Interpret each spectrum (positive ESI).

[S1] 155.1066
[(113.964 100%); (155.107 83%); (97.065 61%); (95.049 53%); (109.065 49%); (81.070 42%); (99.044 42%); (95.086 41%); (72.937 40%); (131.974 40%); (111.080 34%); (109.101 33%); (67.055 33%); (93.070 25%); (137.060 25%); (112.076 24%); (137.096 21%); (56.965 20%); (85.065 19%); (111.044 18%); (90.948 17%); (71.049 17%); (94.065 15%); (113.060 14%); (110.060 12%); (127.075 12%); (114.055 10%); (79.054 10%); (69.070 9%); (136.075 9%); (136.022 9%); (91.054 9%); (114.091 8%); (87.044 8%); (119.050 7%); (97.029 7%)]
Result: C9H15O2+; most likely C9H14O2 as [M+H]+. No structure assigned. Estimated probability 0.95. Elutes at 1.1 min.
Chance of each structure for C9H14O2 [M+H]+: 4-methyloct-3-ene-2,7-dione, CC(=O)C=C(C)CCC(C)=O (0.06) | 3-methyloct-3-ene-2,7-dione, CC(=O)CCC=C(C)C(C)=O (0.06) | other (0.88)
Fragment ions: 67.055 C5H7+ (loss of C4H8O2) | 69.070 C5H9+ (loss of C4H6O2) | 71.049 C4H7O+ (loss of C5H8O) | 79.054 C6H7+ (loss of C3H8O2) | 81.070 C6H9+ (loss of C3H6O2) | 85.065 C5H9O+ (loss of C4H6O) | 87.044 C4H7O2+ (loss of C5H8) | 91.054 C7H7+ (loss of C2H8O2) | 93.070 C7H9+ (loss of C2H6O2) | 95.049 C6H7O+ (loss of C3H8O) | 95.086 C7H11+ (loss of C2H4O2) | 97.029 C5H5O2+ (loss of C4H10) | 97.065 C6H9O+ (loss of C3H6O) | 99.044 C5H7O2+ (loss of C4H8) | 109.065 C7H9O+ (loss of C2H6O) | 109.101 C8H13+ (loss of CH2O2) | 111.044 C6H7O2+ (loss of C3H8) | 111.080 C7H11O+ (loss of C2H4O) | 113.060 C6H9O2+ (loss of C3H6) | 127.075 C7H11O2+ (loss of C2H4) | 137.096 C9H13O+ (loss of H2O) | 155.107 C9H15O2+ precursor

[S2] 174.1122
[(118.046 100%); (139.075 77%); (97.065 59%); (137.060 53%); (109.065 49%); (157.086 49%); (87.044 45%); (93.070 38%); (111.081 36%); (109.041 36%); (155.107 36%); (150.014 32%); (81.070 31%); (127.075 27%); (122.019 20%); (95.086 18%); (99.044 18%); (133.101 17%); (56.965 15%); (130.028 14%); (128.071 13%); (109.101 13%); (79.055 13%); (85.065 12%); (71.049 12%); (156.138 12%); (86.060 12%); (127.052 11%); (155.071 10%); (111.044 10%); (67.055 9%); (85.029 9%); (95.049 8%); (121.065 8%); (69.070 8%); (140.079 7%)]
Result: C8H16NO3+; most likely C8H12O3 as [M+NH4]+. No structure assigned. Estimated probability 0.95. Elutes at 1.1 min.
Fragment ions: 67.055 C5H7+ | 69.070 C5H9+ | 71.049 C4H7O+ | 79.055 C6H7+ (loss of C2H9NO3) | 81.070 C6H9+ (loss of C2H7NO3) | 85.029 C4H5O2+ (loss of C4H11NO) | 85.065 C5H9O+ (loss of C3H7NO2) | 87.044 C4H7O2+ (loss of C4H9NO) | 93.070 C7H9+ (loss of CH7NO3) | 95.049 C6H7O+ (loss of C2H9NO2) | 95.086 C7H11+ (loss of CH5NO3) | 97.065 C6H9O+ (loss of C2H7NO2) | 99.044 C5H7O2+ (loss of C3H9NO) | 109.065 C7H9O+ (loss of CH7NO2) | 111.044 C6H7O2+ (loss of C2H9NO) | 111.081 C7H11O+ (loss of CH5NO2) | 121.065 C8H9O+ (loss of 2 H2O + NH3) | 127.075 C7H11O2+ (loss of CH5NO) | 139.075 C8H11O2+ (loss of H2O + NH3) | 157.086 C8H13O3+ (loss of NH3)

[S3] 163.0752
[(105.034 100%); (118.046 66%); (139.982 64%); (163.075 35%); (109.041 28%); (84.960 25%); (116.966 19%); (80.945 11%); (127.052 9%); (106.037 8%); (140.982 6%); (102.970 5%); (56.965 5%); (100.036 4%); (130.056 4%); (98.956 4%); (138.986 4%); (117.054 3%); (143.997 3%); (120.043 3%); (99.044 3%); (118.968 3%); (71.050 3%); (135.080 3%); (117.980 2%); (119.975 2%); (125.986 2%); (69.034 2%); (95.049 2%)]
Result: Ion formula C10H11O2+; adduct and structure open. Much of the strong signal is not assigned to this ion. Elutes at 1.1 min.

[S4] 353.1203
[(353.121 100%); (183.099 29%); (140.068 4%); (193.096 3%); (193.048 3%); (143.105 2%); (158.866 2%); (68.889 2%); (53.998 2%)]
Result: Best ion formula, uncertain: C15H22NaO8+. This scan alone may not settle the call. Estimated probability 0.72. Elutes at 1.1 min.
Fragment ions: 183.099 C8H16NaO3+ | 193.048 C8H10NaO4+ | 353.121 C15H22NaO8+ precursor

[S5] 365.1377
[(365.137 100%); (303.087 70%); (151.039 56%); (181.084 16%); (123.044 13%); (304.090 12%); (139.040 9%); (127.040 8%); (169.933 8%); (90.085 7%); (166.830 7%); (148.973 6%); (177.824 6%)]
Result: Best ion formula, uncertain: C20H22NaO5+. This scan alone may not settle the call. Estimated probability 0.67. Elutes at 1.1 min.
Fragment ions: 123.044 C7H7O2+ | 127.040 C6H7O3+ | 139.040 C7H7O3+ | 151.039 C8H7O3+ | 181.084 C8H14NaO3+ | 365.137 C20H22NaO5+ precursor

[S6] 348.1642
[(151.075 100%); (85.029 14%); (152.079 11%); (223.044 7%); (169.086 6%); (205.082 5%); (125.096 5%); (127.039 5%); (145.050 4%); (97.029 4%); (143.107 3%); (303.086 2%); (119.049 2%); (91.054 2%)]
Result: Likely COc1cc(CCO)ccc1OC1OC(CO)C(O)C(O)C1O or a close isomer (C15H22O8, [M+NH4]+). Likely class: Organooxygen compounds. Estimated probability 0.79. Elutes at 1.1 min.
Chance of each structure for C15H22O8 [M+NH4]+: COc1cc(CCO)ccc1OC1OC(CO)C(O)C(O)C1O (0.12) | COc1cc(CCOC2OC(CO)C(O)C(O)C2O)ccc1O (0.08) | COc1ccc(CCO)cc1OC1OC(CO)C(O)C(O)C1O (in silico) (0.03) | other (0.77)
Fragment ions: 85.029 C4H5O2+ | 97.029 C5H5O2+ | 125.096 C8H13O+ | 127.039 C6H7O3+ | 145.050 C6H9O4+ | 151.075 C9H11O2+ | 169.086 C9H13O3+ | 223.044 C7H11O8+

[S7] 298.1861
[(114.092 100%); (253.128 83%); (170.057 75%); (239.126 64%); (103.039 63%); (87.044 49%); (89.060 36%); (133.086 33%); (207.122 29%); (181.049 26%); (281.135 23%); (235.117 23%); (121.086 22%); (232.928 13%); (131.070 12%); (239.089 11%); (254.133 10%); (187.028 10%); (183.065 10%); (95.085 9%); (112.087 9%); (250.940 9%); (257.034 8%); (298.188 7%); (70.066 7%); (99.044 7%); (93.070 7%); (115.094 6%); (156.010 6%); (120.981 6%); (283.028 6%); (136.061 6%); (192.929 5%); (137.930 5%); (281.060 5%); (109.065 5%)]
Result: Best ion formula, uncertain: C12H28NO7+. Estimated probability 0.81. Elutes at 1.1 min.
Fragment ions: 87.044 C4H7O2+ | 89.060 C4H9O2+ | 93.070 C7H9+ | 95.085 C7H11+ | 99.044 C5H7O2+ | 103.039 C4H7O3+ | 109.065 C7H9O+ | 121.086 C5H13O3+ | 131.070 C6H11O3+ | 133.086 C6H13O3+ | 207.122 C9H19O5+ (loss of C3H9NO2) | 235.117 C10H19O6+ (loss of C2H9NO) | 253.128 C10H21O7+ (loss of C2H7N) | 298.188 C12H28NO7+ precursor

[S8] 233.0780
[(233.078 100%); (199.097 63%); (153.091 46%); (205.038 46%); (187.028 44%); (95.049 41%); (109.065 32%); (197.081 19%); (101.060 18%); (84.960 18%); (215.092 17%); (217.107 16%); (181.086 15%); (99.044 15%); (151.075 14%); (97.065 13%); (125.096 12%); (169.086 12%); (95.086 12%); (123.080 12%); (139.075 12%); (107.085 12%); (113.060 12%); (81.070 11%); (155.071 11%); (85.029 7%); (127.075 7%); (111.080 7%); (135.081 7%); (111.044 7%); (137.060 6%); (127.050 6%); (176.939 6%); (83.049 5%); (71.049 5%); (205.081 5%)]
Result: Best ion formula, uncertain: C11H14NaO4+. This scan alone may not settle the call. Estimated probability 0.87. Elutes at 1.1 min.
Fragment ions: 71.049 C4H7O+ | 81.070 C6H9+ | 83.049 C5H7O+ | 85.029 C4H5O2+ | 95.049 C6H7O+ | 95.086 C7H11+ | 97.065 C6H9O+ | 99.044 C5H7O2+ | 101.060 C5H9O2+ | 107.085 C8H11+ | 109.065 C7H9O+ | 111.044 C6H7O2+ | 111.080 C7H11O+ | 113.060 C6H9O2+ | 123.080 C8H11O+ | 125.096 C8H13O+ | 127.075 C7H11O2+ | 135.081 C9H11O+ (loss of C2H3NaO3) | 137.060 C8H9O2+ (loss of C3H5NaO2) | 139.075 C8H11O2+ (loss of C3H3NaO2) | 151.075 C9H11O2+ (loss of C2H3NaO2) | 153.091 C9H13O2+ (loss of C2HNaO2) | 155.071 C8H11O3+ (loss of C3H3NaO) | 169.086 C9H13O3+ (loss of C2HNaO) | 181.086 C10H13O3+ (loss of CHNaO) | 197.081 C10H13O4+ (loss of CHNa) | 233.078 C11H14NaO4+ precursor

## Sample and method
Source: Homo sapiens
Mass spectrometer: Q Exactive
Extract: ethanol-water (9:1)
Material: oral cavity swab
Method: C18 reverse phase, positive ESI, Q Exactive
Time: day 6
Tags: SEED, untargeted metabolomics, fecal
Accession: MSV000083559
